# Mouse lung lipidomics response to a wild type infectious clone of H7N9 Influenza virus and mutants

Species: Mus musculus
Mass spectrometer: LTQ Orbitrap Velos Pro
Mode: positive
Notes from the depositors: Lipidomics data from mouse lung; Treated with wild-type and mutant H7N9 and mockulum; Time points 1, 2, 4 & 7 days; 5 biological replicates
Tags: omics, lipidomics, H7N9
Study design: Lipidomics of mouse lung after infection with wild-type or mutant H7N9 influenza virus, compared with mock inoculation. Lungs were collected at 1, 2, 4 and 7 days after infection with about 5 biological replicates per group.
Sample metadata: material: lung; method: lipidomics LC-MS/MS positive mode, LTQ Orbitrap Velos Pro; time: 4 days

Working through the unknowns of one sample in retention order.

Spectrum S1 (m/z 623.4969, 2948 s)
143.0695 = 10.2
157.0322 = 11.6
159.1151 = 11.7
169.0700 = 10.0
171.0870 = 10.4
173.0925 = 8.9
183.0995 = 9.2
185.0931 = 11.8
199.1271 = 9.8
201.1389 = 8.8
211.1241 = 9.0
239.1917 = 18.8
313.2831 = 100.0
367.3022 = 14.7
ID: Composition C41H67O4+; not identified further. This scan alone may not settle the call. Some main peaks are unassigned, so the spectrum may be mixed.

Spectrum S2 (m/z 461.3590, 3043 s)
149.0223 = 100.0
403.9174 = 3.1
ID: Tentative composition C29H49O4+. Class: Benzene and substituted derivatives.
Peak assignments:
- 149.0223 C8H5O3+
Possible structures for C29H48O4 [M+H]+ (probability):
- 1-O-decyl 2-O-undecyl benzene-1,2-dicarboxylate, CCCCCCCCCCCOC(=O)c1ccccc1C(=O)OCCCCCCCCCC 0.16
- 1-O-decyl 2-O-(9-methyldecyl) benzene-1,2-dicarboxylate, CCCCCCCCCCOC(=O)c1ccccc1C(=O)OCCCCCCCCC(C)C 0.07
- 2-O-heptan-2-yl 1-O-tetradecyl benzene-1,2-dicarboxylate, CCCCCCCCCCCCCCOC(=O)c1ccccc1C(=O)OC(C)CCCCC 0.05
- 1-O-hexadecyl 2-O-(3-methylbutyl) benzene-1,2-dicarboxylate, CCCCCCCCCCCCCCCCOC(=O)c1ccccc1C(=O)OCCC(C)C 0.04
- 2-O-(8-methylnonyl) 1-O-undecyl benzene-1,2-dicarboxylate, CCCCCCCCCCCOC(=O)c1ccccc1C(=O)OCCCCCCCC(C)C 0.04
- not listed 0.64

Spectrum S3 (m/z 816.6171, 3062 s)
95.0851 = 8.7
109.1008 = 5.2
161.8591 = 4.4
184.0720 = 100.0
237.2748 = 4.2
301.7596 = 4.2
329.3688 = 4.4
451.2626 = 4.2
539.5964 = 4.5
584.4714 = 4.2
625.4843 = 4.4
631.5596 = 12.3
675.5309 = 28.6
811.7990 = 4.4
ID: Low-mass fragments fit 109.1008 C8H13+, 95.0851 C7H11+.

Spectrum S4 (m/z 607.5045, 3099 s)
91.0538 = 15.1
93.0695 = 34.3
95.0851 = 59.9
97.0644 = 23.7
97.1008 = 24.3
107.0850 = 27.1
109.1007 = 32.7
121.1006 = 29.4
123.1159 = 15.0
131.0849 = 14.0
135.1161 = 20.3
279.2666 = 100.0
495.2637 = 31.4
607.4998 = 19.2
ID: Tentative composition C41H67O3+.
Peak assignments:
- 91.0538 C7H7+
- 93.0695 C7H9+
- 95.0851 C7H11+
- 97.0644 C6H9O+
- 97.1008 C7H13+
- 107.0850 C8H11+
- 109.1007 C8H13+
- 121.1006 C9H13+
- 123.1159 C9H15+
- 131.0849 C10H11+
- 135.1161 C10H15+
- 279.2666 C19H35O+
- 607.4998 precursor

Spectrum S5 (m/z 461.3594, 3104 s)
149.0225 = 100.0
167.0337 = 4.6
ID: C29H49O4+; most likely C29H48O4 as [M+H]+. No structure assigned.
Peak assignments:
- 149.0225 C8H5O3+
- 167.0337 C8H7O4+
Possible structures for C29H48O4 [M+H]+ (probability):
- 1-O-decyl 2-O-undecyl benzene-1,2-dicarboxylate, CCCCCCCCCCCOC(=O)c1ccccc1C(=O)OCCCCCCCCCC 0.16
- 2-henicosoxycarbonylbenzoic acid, CCCCCCCCCCCCCCCCCCCCCOC(=O)c1ccccc1C(=O)O 0.10
- 2-O-heptan-2-yl 1-O-tetradecyl benzene-1,2-dicarboxylate, CCCCCCCCCCCCCCOC(=O)c1ccccc1C(=O)OC(C)CCCCC 0.03
- not listed 0.71

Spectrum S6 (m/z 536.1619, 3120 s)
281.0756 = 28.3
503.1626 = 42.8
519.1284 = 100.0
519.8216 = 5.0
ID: Reads as siloxane background ion. This scan alone may not settle the call.

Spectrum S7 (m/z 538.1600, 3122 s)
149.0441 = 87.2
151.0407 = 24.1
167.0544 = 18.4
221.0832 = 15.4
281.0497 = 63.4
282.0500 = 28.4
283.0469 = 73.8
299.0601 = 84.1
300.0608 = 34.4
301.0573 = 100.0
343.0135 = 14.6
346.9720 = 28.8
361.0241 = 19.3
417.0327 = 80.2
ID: Low-mass fragments fit 149.0441 C5H9O5+.

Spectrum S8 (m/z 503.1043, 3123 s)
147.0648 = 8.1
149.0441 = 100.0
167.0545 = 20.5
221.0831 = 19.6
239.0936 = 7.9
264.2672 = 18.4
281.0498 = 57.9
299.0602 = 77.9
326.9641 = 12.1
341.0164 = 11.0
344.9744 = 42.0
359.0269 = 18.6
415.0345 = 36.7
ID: Low-mass fragments fit 149.0441 C5H9O5+, 147.0648 C6H11O4+.

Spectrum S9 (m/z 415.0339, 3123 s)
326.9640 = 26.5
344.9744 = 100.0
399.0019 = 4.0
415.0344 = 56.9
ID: Reads as inorganic or metal-containing ion.

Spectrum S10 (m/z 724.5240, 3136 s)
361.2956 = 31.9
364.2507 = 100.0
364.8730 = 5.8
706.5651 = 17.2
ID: Composition C41H75NO7P+; not identified further. This scan alone may not settle the call.
Peak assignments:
- 361.2956 C23H39NO2+•

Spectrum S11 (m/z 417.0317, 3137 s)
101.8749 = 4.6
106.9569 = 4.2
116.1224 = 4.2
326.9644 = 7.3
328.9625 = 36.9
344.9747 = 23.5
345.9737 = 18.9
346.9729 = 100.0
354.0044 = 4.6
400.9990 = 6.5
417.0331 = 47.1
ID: Reads as inorganic or metal-containing ion.

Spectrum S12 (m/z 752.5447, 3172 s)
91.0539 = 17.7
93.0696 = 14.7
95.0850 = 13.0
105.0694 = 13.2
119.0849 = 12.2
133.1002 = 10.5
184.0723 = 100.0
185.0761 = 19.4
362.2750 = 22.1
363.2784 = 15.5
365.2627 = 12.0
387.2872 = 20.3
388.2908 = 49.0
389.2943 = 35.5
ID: Low-mass fragments fit 133.1002 C10H13+, 119.0849 C9H11+, 105.0694 C8H9+, 95.0850 C7H11+, 93.0696 C7H9+, 91.0539 C7H7+.

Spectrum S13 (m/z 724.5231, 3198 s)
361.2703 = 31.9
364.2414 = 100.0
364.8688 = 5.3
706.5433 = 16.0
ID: Tentative composition C41H75NO7P+.

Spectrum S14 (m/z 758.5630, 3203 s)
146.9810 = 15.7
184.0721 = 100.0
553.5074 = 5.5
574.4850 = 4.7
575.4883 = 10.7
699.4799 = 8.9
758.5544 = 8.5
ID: Tentative composition C42H81NO8P+. This scan alone may not settle the call.
Peak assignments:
- 184.0721 C5H15NO4P+
- 575.4883 C36H65NO4+•

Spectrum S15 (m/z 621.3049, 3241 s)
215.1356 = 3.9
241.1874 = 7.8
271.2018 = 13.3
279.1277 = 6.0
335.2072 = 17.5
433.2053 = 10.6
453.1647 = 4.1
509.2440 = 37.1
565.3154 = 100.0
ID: Composition C33H51O7P2+; not identified further. This scan alone may not settle the call.

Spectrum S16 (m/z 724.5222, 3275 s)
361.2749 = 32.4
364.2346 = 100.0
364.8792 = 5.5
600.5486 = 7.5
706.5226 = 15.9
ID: Tentative composition C41H75NO7P+. This scan alone may not settle the call.
Peak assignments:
- 361.2749 C26H35N+•

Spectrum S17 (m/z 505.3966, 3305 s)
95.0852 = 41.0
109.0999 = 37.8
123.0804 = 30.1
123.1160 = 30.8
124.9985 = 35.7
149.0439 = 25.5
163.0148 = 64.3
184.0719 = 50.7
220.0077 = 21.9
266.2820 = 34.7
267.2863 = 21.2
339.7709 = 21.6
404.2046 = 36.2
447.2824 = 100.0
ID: Low-mass fragments fit 149.0439 C5H9O5+, 123.1160 C9H15+, 123.0804 C8H11O+, 95.0852 C7H11+.

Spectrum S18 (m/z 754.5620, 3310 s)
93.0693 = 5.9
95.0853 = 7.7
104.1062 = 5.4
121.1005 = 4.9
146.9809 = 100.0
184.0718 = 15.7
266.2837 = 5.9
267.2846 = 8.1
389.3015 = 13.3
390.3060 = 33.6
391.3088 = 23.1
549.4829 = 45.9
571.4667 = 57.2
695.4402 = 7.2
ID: Low-mass fragments fit 104.1062 C5H14NO+, 95.0853 C7H11+, 93.0693 C7H9+.

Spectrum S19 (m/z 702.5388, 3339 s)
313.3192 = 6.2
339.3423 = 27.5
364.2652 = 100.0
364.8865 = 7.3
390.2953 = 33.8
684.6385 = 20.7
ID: Composition C39H77NO7P+; not identified further.

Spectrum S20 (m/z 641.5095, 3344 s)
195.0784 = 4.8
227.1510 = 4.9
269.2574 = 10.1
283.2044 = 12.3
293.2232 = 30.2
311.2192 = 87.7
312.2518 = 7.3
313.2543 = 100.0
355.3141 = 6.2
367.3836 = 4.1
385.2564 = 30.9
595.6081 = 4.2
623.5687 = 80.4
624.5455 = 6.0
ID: Composition C41H69O5+; not identified further. This scan alone may not settle the call.

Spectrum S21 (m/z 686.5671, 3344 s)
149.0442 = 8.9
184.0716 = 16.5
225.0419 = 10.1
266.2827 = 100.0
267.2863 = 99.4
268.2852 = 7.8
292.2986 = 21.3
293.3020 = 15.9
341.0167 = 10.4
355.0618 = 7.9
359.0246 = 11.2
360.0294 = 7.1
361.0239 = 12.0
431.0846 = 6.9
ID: Tentative composition C43H76NO5+. This scan alone may not settle the call.

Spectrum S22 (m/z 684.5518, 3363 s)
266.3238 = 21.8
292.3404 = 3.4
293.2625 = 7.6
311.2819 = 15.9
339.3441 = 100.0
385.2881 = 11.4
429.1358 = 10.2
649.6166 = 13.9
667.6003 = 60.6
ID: Tentative composition C43H74NO5+. This scan alone may not settle the call. Some main peaks are unassigned, so the spectrum may be mixed.

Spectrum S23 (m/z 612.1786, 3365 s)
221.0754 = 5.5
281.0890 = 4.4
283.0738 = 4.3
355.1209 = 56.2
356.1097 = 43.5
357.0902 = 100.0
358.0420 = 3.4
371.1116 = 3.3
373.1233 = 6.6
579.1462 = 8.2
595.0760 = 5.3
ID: Ranked ion formulas (unconfirmed): C29H30N3O12+ (score 0.15, explains 91%).

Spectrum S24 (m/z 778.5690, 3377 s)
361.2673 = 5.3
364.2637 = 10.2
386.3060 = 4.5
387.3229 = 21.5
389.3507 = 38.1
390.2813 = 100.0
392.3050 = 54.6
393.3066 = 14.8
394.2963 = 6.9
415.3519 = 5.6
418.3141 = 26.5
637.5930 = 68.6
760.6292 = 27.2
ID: Tentative composition C45H81NO7P+.

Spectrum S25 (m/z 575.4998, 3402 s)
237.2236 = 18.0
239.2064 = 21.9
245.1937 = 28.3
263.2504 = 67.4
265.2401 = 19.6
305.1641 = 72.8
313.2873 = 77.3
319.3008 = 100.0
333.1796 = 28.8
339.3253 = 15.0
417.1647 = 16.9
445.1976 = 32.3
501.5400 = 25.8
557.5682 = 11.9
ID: Tentative composition C37H67O4+. Some main peaks are unassigned, so the spectrum may be mixed.

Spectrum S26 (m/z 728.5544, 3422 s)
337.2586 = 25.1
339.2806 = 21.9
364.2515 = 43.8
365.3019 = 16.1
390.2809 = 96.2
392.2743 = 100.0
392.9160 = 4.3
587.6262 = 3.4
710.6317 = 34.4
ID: Tentative composition C41H79NO7P+.

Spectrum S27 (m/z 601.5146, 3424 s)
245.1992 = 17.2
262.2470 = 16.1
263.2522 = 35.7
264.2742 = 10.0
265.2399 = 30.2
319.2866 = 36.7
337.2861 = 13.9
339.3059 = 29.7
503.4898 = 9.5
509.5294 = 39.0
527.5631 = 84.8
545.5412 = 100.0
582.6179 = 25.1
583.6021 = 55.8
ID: Tentative composition C39H69O4+. This scan alone may not settle the call. Some main peaks are unassigned, so the spectrum may be mixed.

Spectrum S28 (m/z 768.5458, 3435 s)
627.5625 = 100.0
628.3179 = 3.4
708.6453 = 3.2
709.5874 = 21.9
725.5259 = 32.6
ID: Composition C41H80NNaO8P+; not identified further. This scan alone may not settle the call.

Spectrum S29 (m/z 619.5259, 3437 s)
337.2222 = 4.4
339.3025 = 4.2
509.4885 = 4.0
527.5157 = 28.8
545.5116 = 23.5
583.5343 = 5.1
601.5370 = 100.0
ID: Reads as inorganic or metal-containing ion.
